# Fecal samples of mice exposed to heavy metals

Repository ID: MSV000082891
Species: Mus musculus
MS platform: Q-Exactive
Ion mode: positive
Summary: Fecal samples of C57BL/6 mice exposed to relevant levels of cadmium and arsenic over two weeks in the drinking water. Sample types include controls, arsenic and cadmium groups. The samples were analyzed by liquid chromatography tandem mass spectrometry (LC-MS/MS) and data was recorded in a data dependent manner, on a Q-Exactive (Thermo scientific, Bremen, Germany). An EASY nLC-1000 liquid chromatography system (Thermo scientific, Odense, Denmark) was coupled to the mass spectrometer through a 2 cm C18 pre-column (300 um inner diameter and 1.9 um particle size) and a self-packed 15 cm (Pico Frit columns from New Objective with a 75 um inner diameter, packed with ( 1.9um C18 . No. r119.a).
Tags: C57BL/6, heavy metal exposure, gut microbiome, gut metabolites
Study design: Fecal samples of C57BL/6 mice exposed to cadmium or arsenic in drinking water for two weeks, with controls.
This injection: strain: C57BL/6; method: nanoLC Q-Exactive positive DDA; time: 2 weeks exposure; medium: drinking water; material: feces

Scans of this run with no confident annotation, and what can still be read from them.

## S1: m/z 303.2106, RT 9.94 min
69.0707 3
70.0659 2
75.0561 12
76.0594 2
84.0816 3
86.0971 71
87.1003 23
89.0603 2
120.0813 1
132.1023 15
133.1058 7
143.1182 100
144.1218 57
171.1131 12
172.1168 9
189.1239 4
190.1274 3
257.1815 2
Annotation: By mass alone: 86.0971 C5H12N+, 75.0561 C2H7N2O+. Commonly read as 86.0971 (leucine or isoleucine immonium), though other structures fit. No formula scored well. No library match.

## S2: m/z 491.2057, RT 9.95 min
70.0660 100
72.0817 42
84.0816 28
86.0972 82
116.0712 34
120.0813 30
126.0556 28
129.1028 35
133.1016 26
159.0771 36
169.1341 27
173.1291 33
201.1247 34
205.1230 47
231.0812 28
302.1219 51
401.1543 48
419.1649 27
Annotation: By mass alone: 159.0771 C6H11N2O3+, 133.1016 C10H13+, 129.1028 C6H13N2O+, 126.0556 C6H8NO2+, 120.0813 C8H10N+, 116.0712 C5H10NO2+, 86.0972 C5H12N+, 84.0816 C5H10N+, 72.0817 C4H10N+, 70.0660 C4H8N+. Commonly read as 120.0813 (phenylalanine immonium), 86.0972 (leucine or isoleucine immonium), 84.0816 (lysine or pipecolate immonium), though other structures fit. No formula scored well. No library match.

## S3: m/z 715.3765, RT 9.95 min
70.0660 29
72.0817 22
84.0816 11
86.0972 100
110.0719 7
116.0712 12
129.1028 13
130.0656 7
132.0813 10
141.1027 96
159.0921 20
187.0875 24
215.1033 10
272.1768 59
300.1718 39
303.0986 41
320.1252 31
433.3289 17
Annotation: By mass alone: 159.0921 C10H11N2+, 132.0813 C9H10N+, 130.0656 C9H8N+, 129.1028 C6H13N2O+, 116.0712 C5H10NO2+, 110.0719 C5H8N3+, 86.0972 C5H12N+, 84.0816 C5H10N+, 72.0817 C4H10N+, 70.0660 C4H8N+. Commonly read as 159.0921 (tryptophan immonium), 86.0972 (leucine or isoleucine immonium), 70.0660 (proline immonium), though other structures fit. No formula scored well. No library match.

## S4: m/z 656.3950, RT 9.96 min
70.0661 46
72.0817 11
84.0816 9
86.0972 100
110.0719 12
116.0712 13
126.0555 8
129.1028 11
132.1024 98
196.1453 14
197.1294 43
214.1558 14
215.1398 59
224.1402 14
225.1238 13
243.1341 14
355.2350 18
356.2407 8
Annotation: By mass alone: 129.1028 C6H13N2O+, 126.0555 C6H8NO2+, 116.0712 C5H10NO2+, 110.0719 C5H8N3+, 86.0972 C5H12N+, 84.0816 C5H10N+, 72.0817 C4H10N+, 70.0661 C4H8N+. Commonly read as 86.0972 (leucine or isoleucine immonium), 70.0661 (proline immonium), though other structures fit. No formula scored well. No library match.

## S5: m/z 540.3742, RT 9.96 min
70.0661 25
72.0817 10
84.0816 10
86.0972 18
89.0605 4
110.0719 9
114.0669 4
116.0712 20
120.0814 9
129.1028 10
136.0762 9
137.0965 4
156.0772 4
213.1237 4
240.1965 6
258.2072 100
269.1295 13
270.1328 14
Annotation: By mass alone: 129.1028 C6H13N2O+, 120.0814 C8H10N+, 116.0712 C5H10NO2+, 110.0719 C5H8N3+, 86.0972 C5H12N+, 84.0816 C5H10N+, 72.0817 C4H10N+, 70.0661 C4H8N+. Commonly read as 86.0972 (leucine or isoleucine immonium), 70.0661 (proline immonium), though other structures fit. No formula scored well. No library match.

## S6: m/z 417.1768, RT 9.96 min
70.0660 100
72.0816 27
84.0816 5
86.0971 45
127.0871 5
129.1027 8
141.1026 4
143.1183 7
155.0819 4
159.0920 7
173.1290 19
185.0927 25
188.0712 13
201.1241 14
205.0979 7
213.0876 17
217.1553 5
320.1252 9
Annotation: [M+H]+ of C20H24N4O6; probably O=C(O)CC(NC(=O)C1CCCN1)C(=O)NC(Cc1c[nH]c2ccccc12)C(=O)O or a near isomer. Class: Carboxylic acids and derivatives. Estimated probability 0.72.
Peak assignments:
  320.1252 = C15H18N3O5+ (C5H7NO lost)
  213.0876 = C9H13N2O4+
  205.0979 = C11H13N2O2+
  201.1241 = C9H17N2O3+
  188.0712 = C11H10NO2+
  185.0927 = C8H13N2O3+
  173.1290 = C8H17N2O2+
  159.0920 = C10H11N2+
  155.0819 = C7H11N2O2+
  143.1183 = C7H15N2O+
  129.1027 = C6H13N2O+
  127.0871 = C6H11N2O+
  86.0971 = C5H12N+
  84.0816 = C5H10N+
  72.0816 = C4H10N+
  70.0660 = C4H8N+
Ranked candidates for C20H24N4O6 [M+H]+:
  0.72 O=C(O)CC(NC(=O)C1CCCN1)C(=O)NC(Cc1c[nH]c2ccccc12)C(=O)O
  0.28 none of these

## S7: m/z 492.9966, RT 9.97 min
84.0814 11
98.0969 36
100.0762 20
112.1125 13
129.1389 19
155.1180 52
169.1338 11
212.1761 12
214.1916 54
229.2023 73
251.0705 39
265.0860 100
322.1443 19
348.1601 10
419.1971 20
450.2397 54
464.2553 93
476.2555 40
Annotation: By mass alone: 129.1389 C7H17N2+, 112.1125 C7H14N+, 100.0762 C5H10NO+, 98.0969 C6H12N+, 84.0814 C5H10N+. No formula scored well. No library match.

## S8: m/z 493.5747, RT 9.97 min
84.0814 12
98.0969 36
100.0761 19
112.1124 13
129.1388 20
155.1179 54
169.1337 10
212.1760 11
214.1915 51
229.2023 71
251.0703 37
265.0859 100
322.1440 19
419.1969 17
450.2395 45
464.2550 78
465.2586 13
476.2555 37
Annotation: By mass alone: 129.1388 C7H17N2+, 112.1124 C7H14N+, 100.0761 C5H10NO+, 98.0969 C6H12N+, 84.0814 C5H10N+. No formula scored well. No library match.

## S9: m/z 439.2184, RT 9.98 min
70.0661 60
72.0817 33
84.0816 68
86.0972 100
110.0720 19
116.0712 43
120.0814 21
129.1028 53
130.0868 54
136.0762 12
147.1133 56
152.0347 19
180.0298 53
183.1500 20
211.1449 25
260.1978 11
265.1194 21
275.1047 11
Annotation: Likely formula C18H32N4O7 ([M+Na]+, ion C18H32N4NaO7+). This ion alone may not settle the call. Estimated probability 0.77.
Peak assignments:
  265.1194 = C13H17N2O4+
  260.1978 = C12H26N3O3+
  211.1449 = C11H19N2O2+
  183.1500 = C10H19N2O+
  180.0298 = C8H6NO4+
  152.0347 = C7H6NO3+
  147.1133 = C6H15N2O2+
  136.0762 = C8H10NO+
  130.0868 = C6H12NO2+
  129.1028 = C6H13N2O+
  120.0814 = C8H10N+
  116.0712 = C5H10NO2+
  110.0720 = C5H8N3+
  86.0972 = C5H12N+
  84.0816 = C5H10N+
  72.0817 = C4H10N+
  70.0661 = C4H8N+

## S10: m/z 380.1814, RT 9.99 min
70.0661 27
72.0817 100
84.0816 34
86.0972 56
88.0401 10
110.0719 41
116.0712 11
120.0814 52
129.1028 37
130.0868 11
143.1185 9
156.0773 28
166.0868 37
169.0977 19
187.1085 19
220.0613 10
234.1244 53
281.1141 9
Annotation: Likely formula C18H25N3O6 ([M+H]+, ion C18H26N3O6+). Class: Polypeptides. Estimated probability 0.98.
Peak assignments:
  281.1141 = C13H17N2O5+ (C5H9NO lost)
  234.1244 = C12H16N3O2+
  220.0613 = C11H10NO4+
  187.1085 = C8H15N2O3+
  169.0977 = C8H13N2O2+
  166.0868 = C9H12NO2+
  156.0773 = C6H10N3O2+
  143.1185 = C7H15N2O+
  130.0868 = C6H12NO2+
  129.1028 = C6H13N2O+
  120.0814 = C8H10N+
  116.0712 = C5H10NO2+
  110.0719 = C5H8N3+
  88.0401 = C3H6NO2+
  86.0972 = C5H12N+
  84.0816 = C5H10N+
  72.0817 = C4H10N+
  70.0661 = C4H8N+
Ranked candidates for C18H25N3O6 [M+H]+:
  0.30 Val-Asp-Phe, CC(C)C(N)C(=O)NC(CC(=O)O)C(=O)NC(Cc1ccccc1)C(=O)O
  0.70 none of these

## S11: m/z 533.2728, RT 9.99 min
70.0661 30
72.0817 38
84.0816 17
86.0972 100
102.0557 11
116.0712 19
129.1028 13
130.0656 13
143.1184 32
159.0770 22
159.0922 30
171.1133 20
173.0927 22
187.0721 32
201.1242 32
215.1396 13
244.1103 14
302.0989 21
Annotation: By mass alone: 173.0927 C7H13N2O3+, 159.0922 C10H11N2+, 159.0770 C6H11N2O3+, 130.0656 C9H8N+, 129.1028 C6H13N2O+, 116.0712 C5H10NO2+, 102.0557 C4H8NO2+, 86.0972 C5H12N+, 84.0816 C5H10N+, 72.0817 C4H10N+, 70.0661 C4H8N+. Commonly read as 159.0922 (tryptophan immonium), 86.0972 (leucine or isoleucine immonium), 84.0816 (lysine or pipecolate immonium), though other structures fit. Ranked ion formulas (unconfirmed): C25H45N2O6S2+ 0.12. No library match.

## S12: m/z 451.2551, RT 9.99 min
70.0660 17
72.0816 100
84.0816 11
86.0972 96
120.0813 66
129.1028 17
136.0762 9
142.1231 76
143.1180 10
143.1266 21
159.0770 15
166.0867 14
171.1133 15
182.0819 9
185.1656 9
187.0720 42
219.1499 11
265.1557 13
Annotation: By mass alone: 159.0770 C6H11N2O3+, 129.1028 C6H13N2O+, 120.0813 C8H10N+, 86.0972 C5H12N+, 84.0816 C5H10N+, 72.0816 C4H10N+, 70.0660 C4H8N+. Commonly read as 120.0813 (phenylalanine immonium), 86.0972 (leucine or isoleucine immonium), 70.0660 (proline immonium), though other structures fit. No formula scored well. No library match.

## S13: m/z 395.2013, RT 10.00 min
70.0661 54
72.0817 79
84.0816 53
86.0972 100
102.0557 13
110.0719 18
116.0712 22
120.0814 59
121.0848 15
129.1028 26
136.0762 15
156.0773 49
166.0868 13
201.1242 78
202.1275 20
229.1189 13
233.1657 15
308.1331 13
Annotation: Likely formula C19H27N3O6 ([M+H]+, ion C19H28N3O6+). The selected precursor is its M+1 isotope peak. Estimated probability 0.78.

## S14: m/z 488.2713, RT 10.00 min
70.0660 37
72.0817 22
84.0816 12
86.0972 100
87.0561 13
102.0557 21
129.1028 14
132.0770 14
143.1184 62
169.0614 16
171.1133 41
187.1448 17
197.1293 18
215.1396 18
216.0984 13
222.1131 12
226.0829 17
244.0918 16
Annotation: By mass alone: 169.0614 C7H9N2O3+, 129.1028 C6H13N2O+, 102.0557 C4H8NO2+, 87.0561 C3H7N2O+, 86.0972 C5H12N+, 84.0816 C5H10N+, 72.0817 C4H10N+, 70.0660 C4H8N+. Commonly read as 86.0972 (leucine or isoleucine immonium), 70.0660 (proline immonium), though other structures fit. No formula scored well. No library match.

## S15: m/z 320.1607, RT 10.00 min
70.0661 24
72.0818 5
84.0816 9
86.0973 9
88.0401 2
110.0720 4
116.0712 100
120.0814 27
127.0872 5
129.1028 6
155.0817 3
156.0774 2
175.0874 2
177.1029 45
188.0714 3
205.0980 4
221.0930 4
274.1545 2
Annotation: Tentatively Gly-Phe-Pro, NCC(=O)NC(Cc1ccccc1)C(=O)N1CCCC1C(=O)O or a related isomer (C16H21N3O4, [M+H]+). Class: Carboxylic acids and derivatives. Estimated probability 0.52.
Peak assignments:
  177.1029 = C10H13N2O+
  129.1028 = C6H13N2O+
  127.0872 = C6H11N2O+
  120.0814 = C8H10N+
  116.0712 = C5H10NO2+
  86.0973 = C5H12N+
  84.0816 = C5H10N+
  72.0818 = C4H10N+
  70.0661 = C4H8N+
Ranked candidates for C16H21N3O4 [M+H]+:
  0.43 Gly-Phe-Pro, NCC(=O)NC(Cc1ccccc1)C(=O)N1CCCC1C(=O)O
  0.57 none of these

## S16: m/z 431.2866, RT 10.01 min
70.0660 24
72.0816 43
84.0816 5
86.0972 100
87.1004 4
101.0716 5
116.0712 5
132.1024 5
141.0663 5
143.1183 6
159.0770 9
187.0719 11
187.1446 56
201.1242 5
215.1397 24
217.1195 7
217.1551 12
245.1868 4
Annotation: Best ion formula, uncertain: C20H39N4O6+. Estimated probability 0.56.
Peak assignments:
  217.1551 = C10H21N2O3+
  217.1195 = C9H17N2O4+
  215.1397 = C10H19N2O3+
  201.1242 = C9H17N2O3+
  187.1446 = C9H19N2O2+
  187.0719 = C7H11N2O4+
  159.0770 = C6H11N2O3+
  143.1183 = C7H15N2O+
  141.0663 = C6H9N2O2+
  132.1024 = C6H14NO2+
  116.0712 = C5H10NO2+
  101.0716 = C4H9N2O+
  86.0972 = C5H12N+
  84.0816 = C5H10N+
  72.0816 = C4H10N+
  70.0660 = C4H8N+

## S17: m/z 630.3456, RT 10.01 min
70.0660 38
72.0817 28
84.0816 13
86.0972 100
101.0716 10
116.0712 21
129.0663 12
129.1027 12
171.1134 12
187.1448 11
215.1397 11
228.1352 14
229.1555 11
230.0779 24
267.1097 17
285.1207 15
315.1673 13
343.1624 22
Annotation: Likely formula C27H47N7O10 ([M+H]+, ion C27H48N7O10+). Class: Carboxylic acids and derivatives. This scan alone may not settle the call. Estimated probability 0.83.
Peak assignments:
  230.0779 = C8H12N3O5+
  229.1555 = C11H21N2O3+
  228.1352 = C10H18N3O3+
  215.1397 = C10H19N2O3+
  187.1448 = C9H19N2O2+
  171.1134 = C8H15N2O2+
  129.1027 = C6H13N2O+
  129.0663 = C5H9N2O2+
  116.0712 = C5H10NO2+
  101.0716 = C4H9N2O+
  86.0972 = C5H12N+
  84.0816 = C5H10N+
  72.0817 = C4H10N+
  70.0660 = C4H8N+

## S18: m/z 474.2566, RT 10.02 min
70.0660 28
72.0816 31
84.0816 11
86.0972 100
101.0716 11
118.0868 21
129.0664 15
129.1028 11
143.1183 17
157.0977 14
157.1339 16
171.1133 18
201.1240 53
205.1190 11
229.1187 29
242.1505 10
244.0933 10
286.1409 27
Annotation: Likely formula C20H35N5O8 ([M+H]+, ion C20H36N5O8+). This scan alone may not settle the call. Estimated probability 0.82.
Peak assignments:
  286.1409 = C12H20N3O5+
  244.0933 = C9H14N3O5+
  242.1505 = C11H20N3O3+
  229.1187 = C10H17N2O4+
  205.1190 = C8H17N2O4+
  201.1240 = C9H17N2O3+
  171.1133 = C8H15N2O2+
  157.1339 = C8H17N2O+
  157.0977 = C7H13N2O2+
  143.1183 = C7H15N2O+
  129.1028 = C6H13N2O+
  129.0664 = C5H9N2O2+
  118.0868 = C5H12NO2+
  101.0716 = C4H9N2O+
  86.0972 = C5H12N+
  84.0816 = C5H10N+
  72.0816 = C4H10N+
  70.0660 = C4H8N+

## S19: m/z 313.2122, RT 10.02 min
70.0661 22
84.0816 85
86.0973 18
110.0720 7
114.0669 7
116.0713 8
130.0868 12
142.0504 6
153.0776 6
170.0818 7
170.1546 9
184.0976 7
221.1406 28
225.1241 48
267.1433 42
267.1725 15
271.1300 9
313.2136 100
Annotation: By mass alone: 142.0504 C6H8NO3+, 130.0868 C6H12NO2+, 116.0713 C5H10NO2+, 110.0720 C5H8N3+, 86.0973 C5H12N+, 84.0816 C5H10N+, 70.0661 C4H8N+. Commonly read as 86.0973 (leucine or isoleucine immonium), 84.0816 (lysine or pipecolate immonium), 70.0661 (proline immonium), though other structures fit. No formula scored well. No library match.

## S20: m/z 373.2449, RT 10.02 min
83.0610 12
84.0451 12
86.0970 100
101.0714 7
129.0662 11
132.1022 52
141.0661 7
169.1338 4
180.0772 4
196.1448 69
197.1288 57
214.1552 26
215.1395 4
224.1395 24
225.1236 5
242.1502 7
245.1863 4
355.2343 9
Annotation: Tentatively Gln-Leu-Ile, CCC(C)C(NC(=O)C(CC(C)C)NC(=O)C(N)CCC(N)=O)C(=O)O or a related isomer (C17H32N4O5, [M+H]+). Estimated probability 0.52.
Peak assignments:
  355.2343 = C17H31N4O4+ (H2O lost)
  242.1502 = C11H20N3O3+
  225.1236 = C11H17N2O3+
  224.1395 = C11H18N3O2+
  214.1552 = C10H20N3O2+
  197.1288 = C10H17N2O2+
  196.1448 = C10H18N3O+
  169.1338 = C9H17N2O+
  141.0661 = C6H9N2O2+
  132.1022 = C6H14NO2+
  129.0662 = C5H9N2O2+
  101.0714 = C4H9N2O+
  86.0970 = C5H12N+
  84.0451 = C4H6NO+
  83.0610 = C4H7N2+
Ranked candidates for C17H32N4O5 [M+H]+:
  0.08 Gln-Ile-Leu, CCC(C)C(NC(=O)C(N)CCC(N)=O)C(=O)NC(CC(C)C)C(=O)O
  0.05 Gln-Leu-Ile, CCC(C)C(NC(=O)C(CC(C)C)NC(=O)C(N)CCC(N)=O)C(=O)O
  0.05 Gln-Leu-Leu, CC(C)CC(NC(=O)C(CC(C)C)NC(=O)C(N)CCC(N)=O)C(=O)O
  0.82 none of these

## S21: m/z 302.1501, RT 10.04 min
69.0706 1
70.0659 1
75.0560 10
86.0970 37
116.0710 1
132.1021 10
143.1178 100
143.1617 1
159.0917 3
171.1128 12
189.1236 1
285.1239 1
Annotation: Tentatively trp-pro, NC(Cc1c[nH]c2ccccc12)C(=O)N1CCCC1C(=O)O or a related isomer (C16H19N3O3, [M+H]+). Estimated probability 0.53.
Peak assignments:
  171.1128 = C8H15N2O2+
  143.1178 = C7H15N2O+
  132.1021 = C6H14NO2+
  86.0970 = C5H12N+
  75.0560 = C2H7N2O+
Ranked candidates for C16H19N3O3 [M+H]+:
  0.53 trp-pro, NC(Cc1c[nH]c2ccccc12)C(=O)N1CCCC1C(=O)O
  0.47 none of these

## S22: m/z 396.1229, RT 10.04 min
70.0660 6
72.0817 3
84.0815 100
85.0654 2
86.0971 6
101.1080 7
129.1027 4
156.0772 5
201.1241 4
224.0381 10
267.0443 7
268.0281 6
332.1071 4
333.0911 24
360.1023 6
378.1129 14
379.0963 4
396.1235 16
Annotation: Best ion formula, uncertain: C17H22N3O6S+. Estimated probability 0.51.
Peak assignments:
  396.1235 = C17H22N3O6S+ (precursor)
  378.1129 = C17H20N3O5S+ (H2O lost)
  360.1023 = C17H18N3O4S+ (2 H2O lost)
  333.0911 = C16H17N2O4S+ (CH5NO2 lost)
  268.0281 = C11H10NO5S+
  267.0443 = C11H11N2O4S+
  224.0381 = C10H10NO3S+
  156.0772 = C6H10N3O2+
  101.1080 = C5H13N2+
  86.0971 = C5H12N+
  84.0815 = C5H10N+
  70.0660 = C4H8N+

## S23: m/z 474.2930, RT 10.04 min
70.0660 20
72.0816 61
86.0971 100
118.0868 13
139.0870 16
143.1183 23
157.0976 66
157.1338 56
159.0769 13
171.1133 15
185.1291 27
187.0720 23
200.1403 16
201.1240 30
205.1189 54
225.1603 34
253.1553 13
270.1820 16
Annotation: Likely formula C21H39N5O7 ([M+H]+, ion C21H40N5O7+). Estimated probability 0.81.
Peak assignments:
  270.1820 = C13H24N3O3+
  253.1553 = C13H21N2O3+
  225.1603 = C12H21N2O2+
  205.1189 = C8H17N2O4+
  201.1240 = C9H17N2O3+
  200.1403 = C9H18N3O2+
  187.0720 = C7H11N2O4+
  185.1291 = C9H17N2O2+
  171.1133 = C8H15N2O2+
  159.0769 = C6H11N2O3+
  157.1338 = C8H17N2O+
  157.0976 = C7H13N2O2+
  143.1183 = C7H15N2O+
  139.0870 = C7H11N2O+
  118.0868 = C5H12NO2+
  86.0971 = C5H12N+
  72.0816 = C4H10N+
  70.0660 = C4H8N+

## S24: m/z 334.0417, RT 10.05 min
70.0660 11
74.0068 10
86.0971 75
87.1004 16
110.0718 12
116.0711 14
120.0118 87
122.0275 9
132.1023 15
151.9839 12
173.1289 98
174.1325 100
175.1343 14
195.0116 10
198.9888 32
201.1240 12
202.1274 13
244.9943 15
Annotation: Likely formula C12H15NO6S2 ([M+H]+, ion C12H16NO6S2+).

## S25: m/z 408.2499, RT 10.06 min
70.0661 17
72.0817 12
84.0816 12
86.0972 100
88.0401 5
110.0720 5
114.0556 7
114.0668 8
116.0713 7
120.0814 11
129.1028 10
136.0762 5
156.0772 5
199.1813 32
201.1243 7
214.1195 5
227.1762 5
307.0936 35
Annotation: Tentatively Leu-Ile-Tyr, CCC(C)C(NC(=O)C(N)CC(C)C)C(=O)NC(Cc1ccc(O)cc1)C(=O)O or a related isomer (C21H33N3O5, [M+H]+). Estimated probability 0.52.
Peak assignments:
  227.1762 = C12H23N2O2+
  214.1195 = C9H16N3O3+
  201.1243 = C9H17N2O3+
  199.1813 = C11H23N2O+
  156.0772 = C6H10N3O2+
  136.0762 = C8H10NO+
  129.1028 = C6H13N2O+
  120.0814 = C8H10N+
  116.0713 = C5H10NO2+
  114.0668 = C4H8N3O+
  114.0556 = C5H8NO2+
  110.0720 = C5H8N3+
  88.0401 = C3H6NO2+
  86.0972 = C5H12N+
  84.0816 = C5H10N+
  72.0817 = C4H10N+
  70.0661 = C4H8N+
Ranked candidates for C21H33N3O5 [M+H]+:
  0.03 Leu-Ile-Tyr, CCC(C)C(NC(=O)C(N)CC(C)C)C(=O)NC(Cc1ccc(O)cc1)C(=O)O
  0.03 Leu-Leu-Tyr, CC(C)CC(N)C(=O)NC(CC(C)C)C(=O)NC(Cc1ccc(O)cc1)C(=O)O
  0.03 Ile-Ile-Tyr, CCC(C)C(N)C(=O)NC(C(=O)NC(Cc1ccc(O)cc1)C(=O)O)C(C)CC
  0.03 Ile-Leu-Tyr, CCC(C)C(N)C(=O)NC(CC(C)C)C(=O)NC(Cc1ccc(O)cc1)C(=O)O
  0.88 none of these
